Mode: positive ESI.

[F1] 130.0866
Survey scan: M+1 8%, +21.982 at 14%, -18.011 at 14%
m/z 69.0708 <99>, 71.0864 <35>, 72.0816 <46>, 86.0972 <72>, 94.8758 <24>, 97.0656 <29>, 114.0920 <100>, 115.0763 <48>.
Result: Best ion formula, uncertain: C6H12NO2+. (p = 0.88). It comes off at 157 s. CE 35.

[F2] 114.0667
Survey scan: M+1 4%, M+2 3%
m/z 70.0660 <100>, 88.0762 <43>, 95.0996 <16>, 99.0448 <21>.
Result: Best ion formula, uncertain: C4H8N3O+. A better scan would help confirm this. It comes off at 230 s. CE 35.

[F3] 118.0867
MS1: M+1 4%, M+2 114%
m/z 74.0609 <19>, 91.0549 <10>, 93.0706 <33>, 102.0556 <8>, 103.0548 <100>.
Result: Composition C5H12NO2+; not identified further. Some main peaks are unassigned, so the spectrum may be mixed. It comes off at 234 s. CE 35.

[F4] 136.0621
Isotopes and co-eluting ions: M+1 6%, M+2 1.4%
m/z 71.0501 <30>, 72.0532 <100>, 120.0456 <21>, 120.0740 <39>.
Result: Best ion formula, uncertain: C5H6N5+. Some main peaks are unassigned, so the spectrum may be mixed. It comes off at 240 s. CE 35.

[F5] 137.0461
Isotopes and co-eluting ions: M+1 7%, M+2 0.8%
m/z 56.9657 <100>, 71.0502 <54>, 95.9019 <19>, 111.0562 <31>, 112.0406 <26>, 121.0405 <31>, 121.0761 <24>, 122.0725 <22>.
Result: Composition C5H5N4O+; not identified further. A better scan would help confirm this. Some main peaks are unassigned, so the spectrum may be mixed. It comes off at 262 s. CE 35.

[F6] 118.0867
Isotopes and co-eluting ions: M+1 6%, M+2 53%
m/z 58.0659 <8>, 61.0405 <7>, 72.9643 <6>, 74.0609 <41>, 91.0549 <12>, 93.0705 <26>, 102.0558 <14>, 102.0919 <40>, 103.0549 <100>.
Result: Composition C5H12NO2+; not identified further. Some main peaks are unassigned, so the spectrum may be mixed. It comes off at 268 s. CE 35.

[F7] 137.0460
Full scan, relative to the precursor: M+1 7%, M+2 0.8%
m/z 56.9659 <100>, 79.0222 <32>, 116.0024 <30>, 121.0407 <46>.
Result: Best ion formula, uncertain: C5H5N4O+. Some main peaks are unassigned, so the spectrum may be mixed. It comes off at 284 s. CE 35.

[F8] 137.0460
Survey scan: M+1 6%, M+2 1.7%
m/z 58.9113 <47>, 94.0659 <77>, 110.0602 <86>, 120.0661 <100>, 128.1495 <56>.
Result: Best ion formula, uncertain: C5H5N4O+. Some main peaks are unassigned, so the spectrum may be mixed. It comes off at 297 s. CE 35.

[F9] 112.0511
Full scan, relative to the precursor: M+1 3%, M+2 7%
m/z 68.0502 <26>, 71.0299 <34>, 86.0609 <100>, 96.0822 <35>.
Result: Composition C4H6N3O+; not identified further. A better scan would help confirm this. Some main peaks are unassigned, so the spectrum may be mixed. It comes off at 344 s. CE 35.

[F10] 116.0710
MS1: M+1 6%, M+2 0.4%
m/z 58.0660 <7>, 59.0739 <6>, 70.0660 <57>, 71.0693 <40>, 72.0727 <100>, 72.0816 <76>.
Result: Best ion formula, uncertain: C5H10NO2+. May be an in-source fragment. Some main peaks are unassigned, so the spectrum may be mixed. It comes off at 370 s. CE 35.

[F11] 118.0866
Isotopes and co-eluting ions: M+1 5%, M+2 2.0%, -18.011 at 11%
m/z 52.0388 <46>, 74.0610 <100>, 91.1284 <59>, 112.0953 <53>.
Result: Composition C5H12NO2+; not identified further. It comes off at 1431 s. CE 35.

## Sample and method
Source: Mus musculus
Acquired on: Thermo Q Exactive Orbitrap
Preparation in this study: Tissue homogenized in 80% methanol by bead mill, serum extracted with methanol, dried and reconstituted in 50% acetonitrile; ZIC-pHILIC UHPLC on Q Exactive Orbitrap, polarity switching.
Material: fetal heart
Health: diabetic pregnancy (hyperglycemic)
Treatment: 13C-glucose infusion of dam for 3 hours
Time: embryonic day 12
Genotype: Akita diabetic dam
Project: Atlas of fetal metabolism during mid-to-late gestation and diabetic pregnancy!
